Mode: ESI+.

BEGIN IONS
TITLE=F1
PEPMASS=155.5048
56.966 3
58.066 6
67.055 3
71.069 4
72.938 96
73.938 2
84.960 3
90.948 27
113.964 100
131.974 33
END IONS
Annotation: Likely inorganic or metal-containing ion. (p = 0.80). RT = 6.2 min

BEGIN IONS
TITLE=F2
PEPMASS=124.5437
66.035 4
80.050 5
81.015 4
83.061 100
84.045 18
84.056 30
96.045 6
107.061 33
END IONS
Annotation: No formula scored well. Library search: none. RT = 6.2 min

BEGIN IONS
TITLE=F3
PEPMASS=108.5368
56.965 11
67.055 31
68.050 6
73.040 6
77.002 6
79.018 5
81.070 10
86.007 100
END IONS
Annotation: No formula scored well. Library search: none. RT = 6.3 min

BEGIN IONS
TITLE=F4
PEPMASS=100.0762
55.055 35 C4H7+ loss of CH3NO
56.050 4 C3H6N+ loss of C2H4O
57.071 15 C4H9+ loss of HNCO
72.081 9 C4H10N+ loss of CO
82.029 12
83.013 12
83.024 5
83.050 13 C5H7O+ loss of NH3
83.086 20
100.076 100 C5H10NO+ (precursor)
END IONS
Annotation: Likely formula C5H9NO ([M+H]+, ion C5H10NO+). (p = 0.72). RT = 6.3 min

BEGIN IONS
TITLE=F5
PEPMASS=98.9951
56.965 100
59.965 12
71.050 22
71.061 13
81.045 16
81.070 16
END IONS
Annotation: Likely inorganic or metal-containing ion. This scan alone may not settle the call. (p = 0.78). RT = 6.3 min

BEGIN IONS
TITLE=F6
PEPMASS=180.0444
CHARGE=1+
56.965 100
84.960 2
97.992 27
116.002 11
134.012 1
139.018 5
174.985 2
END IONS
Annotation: Reads as calcium adduct ion (CaC6H10N3O+). (p = 0.59). RT = 6.3 min

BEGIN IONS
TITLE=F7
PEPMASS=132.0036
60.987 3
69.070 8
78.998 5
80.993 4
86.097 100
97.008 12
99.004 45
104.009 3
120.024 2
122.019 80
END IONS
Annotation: Reads as magnesium adduct ion (MgC4H5O2Na+). (p = 0.94). RT = 6.3 min

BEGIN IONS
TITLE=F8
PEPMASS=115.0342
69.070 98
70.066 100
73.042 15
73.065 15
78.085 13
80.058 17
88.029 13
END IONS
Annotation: No formula scored well. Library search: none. RT = 6.4 min

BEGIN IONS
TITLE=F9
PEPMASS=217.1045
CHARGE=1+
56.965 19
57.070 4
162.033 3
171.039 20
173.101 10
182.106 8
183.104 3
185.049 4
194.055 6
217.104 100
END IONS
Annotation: By mass alone: 57.070 C4H9+. No formula scored well. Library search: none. RT = 6.4 min

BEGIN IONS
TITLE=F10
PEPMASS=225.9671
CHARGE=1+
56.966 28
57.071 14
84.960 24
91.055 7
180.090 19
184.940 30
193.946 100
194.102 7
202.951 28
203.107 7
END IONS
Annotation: Likely inorganic or metal-containing ion. (p = 0.80). RT = 6.4 min

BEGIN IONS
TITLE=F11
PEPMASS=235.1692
56.965 1
57.071 36 C4H9+
58.961 2
123.044 2 C7H7O2+
179.106 26 C11H15O2+ loss of C4H8
219.138 1
235.169 100 C15H23O2+ (precursor)
END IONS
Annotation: [M+H]+ of C15H22O2; a weak lead is 3,5-Ditert-butyl-4-hydroxybenzaldehyde, CC(C)(C)c1cc(C=O)cc(C(C)(C)C)c1O or something close to it. (p = 0.59). RT = 6.4 min.
Structure candidates for C15H22O2 [M+H]+, most likely first: 3,5-Ditert-butyl-4-hydroxybenzaldehyde, CC(C)(C)c1cc(C=O)cc(C(C)(C)C)c1O, p=0.46 | 3,5-Di-tert-butylsalicylaldehyde, CC(C)(C)c1cc(C=O)c(O)c(C(C)(C)C)c1, p=0.06 | none of these, p=0.48

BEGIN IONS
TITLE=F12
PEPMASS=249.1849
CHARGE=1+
56.966 2
57.071 23 C4H9+ (piece *C(C)(C)C)
84.960 1
91.054 1
95.086 1
137.060 10 C8H9O2+
152.845 1
193.122 47 C12H17O2+ (piece *c1cc(C(C)=O)cc(C(C)(C)C)c1O)
249.184 100 C16H25O2+ (precursor)
END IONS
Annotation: [M+H]+ of C16H24O2, probably 3',5'-Bis(tert-butyl)-4'-hydroxyacetophenone, CC(=O)c1cc(C(C)(C)C)c(O)c(C(C)(C)C)c1. (p = 0.76). RT = 6.4 min.
Structure candidates for C16H24O2 [M+H]+, most likely first: 3',5'-Bis(tert-butyl)-4'-hydroxyacetophenone, CC(=O)c1cc(C(C)(C)C)c(O)c(C(C)(C)C)c1, p=0.76 | 1-(3,5-ditert-butyl-2-hydroxyphenyl)ethanone, CC(=O)c1cc(C(C)(C)C)cc(C(C)(C)C)c1O, p=0.03 | 7-tert-butyl-2,2,8-trimethyl-3,4-dihydrochromen-6-ol, Cc1c2c(cc(O)c1C(C)(C)C)CCC(C)(C)O2, p=0.03 | none of these, p=0.18

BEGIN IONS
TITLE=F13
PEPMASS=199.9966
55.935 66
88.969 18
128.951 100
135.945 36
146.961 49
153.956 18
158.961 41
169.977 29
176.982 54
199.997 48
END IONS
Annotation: Likely inorganic or metal-containing ion. (p = 0.80). RT = 6.4 min

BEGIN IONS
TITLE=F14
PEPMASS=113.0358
68.050 3
69.034 29
70.029 38 C3H4NO+ loss of HNCO
86.060 5
90.001 3
95.024 4 C4H3N2O+ loss of H2O
95.050 1
95.061 1
96.008 24 C4H2NO2+ loss of NH3
113.035 100 C4H5N2O2+ (precursor)
END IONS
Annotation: [M+H]+ of C4H4N2O2; best candidate, uncertain: Uracil, O=c1cc[nH]c(=O)[nH]1. (p = 0.52). RT = 6.5 min.
Structure candidates for C4H4N2O2 [M+H]+, most likely first: Uracil, O=c1cc[nH]c(=O)[nH]1, p=0.52 | none of these, p=0.48

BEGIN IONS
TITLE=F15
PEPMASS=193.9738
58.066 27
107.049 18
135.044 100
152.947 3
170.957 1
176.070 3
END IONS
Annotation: No formula scored well. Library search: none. RT = 6.5 min

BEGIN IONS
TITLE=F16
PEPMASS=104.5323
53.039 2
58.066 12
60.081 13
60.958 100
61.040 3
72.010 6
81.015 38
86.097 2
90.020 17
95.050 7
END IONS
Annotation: No formula scored well. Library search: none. RT = 6.5 min

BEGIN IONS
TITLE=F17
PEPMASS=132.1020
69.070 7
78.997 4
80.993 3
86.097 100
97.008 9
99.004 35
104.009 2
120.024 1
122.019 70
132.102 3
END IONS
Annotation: Likely formula C6H13NO2 ([M+H]+, ion C6H14NO2+). Some main peaks are unassigned, so the spectrum may be mixed. RT = 6.5 min

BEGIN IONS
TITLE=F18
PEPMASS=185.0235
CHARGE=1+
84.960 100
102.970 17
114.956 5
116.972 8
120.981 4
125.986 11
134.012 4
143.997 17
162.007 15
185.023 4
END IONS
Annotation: Reads as calcium adduct ion (CaC5H9N2O3+). (p = 0.93). RT = 6.5 min

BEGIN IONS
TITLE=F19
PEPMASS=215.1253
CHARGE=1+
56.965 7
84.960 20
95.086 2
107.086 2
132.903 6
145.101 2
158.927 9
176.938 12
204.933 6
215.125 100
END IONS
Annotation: Likely inorganic or metal-containing ion. (p = 0.80). RT = 6.5 min

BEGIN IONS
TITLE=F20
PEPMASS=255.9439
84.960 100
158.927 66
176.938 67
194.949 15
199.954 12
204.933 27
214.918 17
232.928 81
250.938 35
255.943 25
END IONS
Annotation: Likely inorganic or metal-containing ion. (p = 0.80). RT = 6.5 min

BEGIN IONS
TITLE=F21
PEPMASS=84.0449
56.050 20 C3H6N+ loss of CO
75.912 1
84.045 100 C4H6NO+ (precursor)
END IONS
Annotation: The ion is C4H6NO+. This scan alone may not settle the call. (p = 0.96). RT = 6.5 min

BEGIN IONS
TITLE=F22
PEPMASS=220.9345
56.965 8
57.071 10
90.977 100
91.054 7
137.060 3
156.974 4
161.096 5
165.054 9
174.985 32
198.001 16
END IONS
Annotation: Likely inorganic or metal-containing ion. (p = 0.80). RT = 6.5 min

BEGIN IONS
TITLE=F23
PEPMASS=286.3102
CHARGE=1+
56.965 2
57.071 10 C4H9+
62.061 6 C2H8NO+
71.086 3 C5H11+
234.933 2
252.944 6
262.928 13
268.299 5 C18H38N+ loss of H2O
280.938 3
286.310 100 C18H40NO+ (precursor)
END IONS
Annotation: Likely formula C18H39NO ([M+H]+, ion C18H40NO+). (p = 0.80). RT = 6.5 min.
Structure candidates for C18H39NO [M+H]+, most likely first: 1-(pentadecylamino)propan-2-ol, CCCCCCCCCCCCCCCNCC(C)O, p=0.07 | 2-[methyl(pentadecyl)amino]ethanol, CCCCCCCCCCCCCCCN(C)CCO, p=0.04 | none of these, p=0.89

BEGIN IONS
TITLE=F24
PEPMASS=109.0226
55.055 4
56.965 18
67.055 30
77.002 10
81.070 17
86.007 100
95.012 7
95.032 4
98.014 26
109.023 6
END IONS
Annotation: No formula scored well. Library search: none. RT = 6.6 min

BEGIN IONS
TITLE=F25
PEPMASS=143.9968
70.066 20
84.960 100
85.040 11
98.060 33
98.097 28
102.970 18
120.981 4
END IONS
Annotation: No formula scored well. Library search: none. RT = 6.6 min

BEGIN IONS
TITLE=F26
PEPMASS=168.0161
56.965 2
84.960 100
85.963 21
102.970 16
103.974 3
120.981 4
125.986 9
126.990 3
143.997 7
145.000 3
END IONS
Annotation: Likely inorganic or metal-containing ion. (p = 0.80). RT = 6.6 min

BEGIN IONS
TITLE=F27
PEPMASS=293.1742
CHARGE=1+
57.071 27 C4H9+
83.050 8 C5H7O+
111.044 21 C6H7O2+
153.054 17 C8H9O3+
181.049 26 C9H9O4+
191.107 10 C12H15O2+
195.102 14 C11H15O3+ loss of C6H10O
209.117 38 C12H17O3+ loss of C5H8O
237.112 100 C13H17O4+ loss of C4H8
293.175 21 C17H25O4+ (precursor)
END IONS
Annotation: Likely formula C17H24O4 ([M+H]+, ion C17H25O4+). (p = 0.82). RT = 6.6 min

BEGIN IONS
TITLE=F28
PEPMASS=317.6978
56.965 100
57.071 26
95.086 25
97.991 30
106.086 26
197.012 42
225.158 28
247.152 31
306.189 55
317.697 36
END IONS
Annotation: By mass alone: 106.086 C4H12NO2+, 95.086 C7H11+, 57.071 C4H9+. No formula scored well. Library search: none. RT = 6.6 min

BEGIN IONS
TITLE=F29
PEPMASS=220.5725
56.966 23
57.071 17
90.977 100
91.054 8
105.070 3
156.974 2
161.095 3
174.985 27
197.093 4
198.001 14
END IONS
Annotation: Likely inorganic or metal-containing ion. (p = 0.80). RT = 6.6 min

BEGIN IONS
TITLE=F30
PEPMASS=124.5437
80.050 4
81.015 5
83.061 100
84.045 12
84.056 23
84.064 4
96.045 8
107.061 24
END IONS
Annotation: No formula scored well. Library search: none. RT = 6.6 min

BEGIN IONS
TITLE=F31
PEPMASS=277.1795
56.965 4
57.071 36 C4H9+
67.055 2
84.960 4
179.107 23 C11H15O2+ loss of C6H10O
197.012 3
219.137 5
230.956 2
235.169 86 C15H23O2+ loss of C2H2O
277.179 100 C17H25O3+ (precursor)
END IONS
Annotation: [M+H]+ of C17H24O3; a weak lead is (2,6-ditert-butyl-4-formylphenyl) acetate, CC(=O)Oc1c(C(C)(C)C)cc(C=O)cc1C(C)(C)C or something close to it. (p = 0.50). RT = 6.6 min.
Structure candidates for C17H24O3 [M+H]+, most likely first: (2,6-ditert-butyl-4-formylphenyl) acetate, CC(=O)Oc1c(C(C)(C)C)cc(C=O)cc1C(C)(C)C, p=0.38 | (2,4-ditert-butyl-6-formylphenyl) acetate, CC(=O)Oc1c(C=O)cc(C(C)(C)C)cc1C(C)(C)C, p=0.05 | (3,6-ditert-butyl-2-formylphenyl) acetate, CC(=O)Oc1c(C(C)(C)C)ccc(C(C)(C)C)c1C=O, p=0.03 | CC(=O)OC=C1C=C(C(C)(C)C)C(=O)C(C(C)(C)C)=C1, p=0.03 | none of these, p=0.51

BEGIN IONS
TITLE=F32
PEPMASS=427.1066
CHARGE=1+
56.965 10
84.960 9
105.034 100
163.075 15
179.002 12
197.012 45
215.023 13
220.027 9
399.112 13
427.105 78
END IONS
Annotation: Mass differences fit CO to 399.112. Ranked ion formulas (unconfirmed): C19H23O9S+ 0.25. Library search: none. RT = 6.6 min

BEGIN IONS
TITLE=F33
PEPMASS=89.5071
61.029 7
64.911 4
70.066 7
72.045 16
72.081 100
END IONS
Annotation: No formula scored well. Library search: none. RT = 6.7 min

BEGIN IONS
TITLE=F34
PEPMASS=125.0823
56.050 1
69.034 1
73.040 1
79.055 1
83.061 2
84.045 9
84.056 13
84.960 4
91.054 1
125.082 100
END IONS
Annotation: By mass alone: 84.045 C4H6NO+, 83.061 C4H7N2+, 79.055 C6H7+, 69.034 C4H5O+, 56.050 C3H6N+. Commonly read as 84.045 (glutamate or glutamine fragment), though other structures fit. No formula scored well. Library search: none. RT = 6.7 min

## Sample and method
MS platform: Q Exactive Plus
Preparation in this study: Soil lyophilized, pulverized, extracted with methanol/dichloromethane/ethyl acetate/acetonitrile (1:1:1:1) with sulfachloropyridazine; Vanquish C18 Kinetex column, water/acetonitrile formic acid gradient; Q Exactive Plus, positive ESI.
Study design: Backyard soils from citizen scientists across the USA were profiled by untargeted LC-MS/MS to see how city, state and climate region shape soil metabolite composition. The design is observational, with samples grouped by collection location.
Setting: city: Oklahoma City
Material: backyard soil
State: OK
Extract: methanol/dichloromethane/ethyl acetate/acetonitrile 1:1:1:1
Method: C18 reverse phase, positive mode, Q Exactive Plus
Data set: Universtiy of Oklahoma USA soils 2019
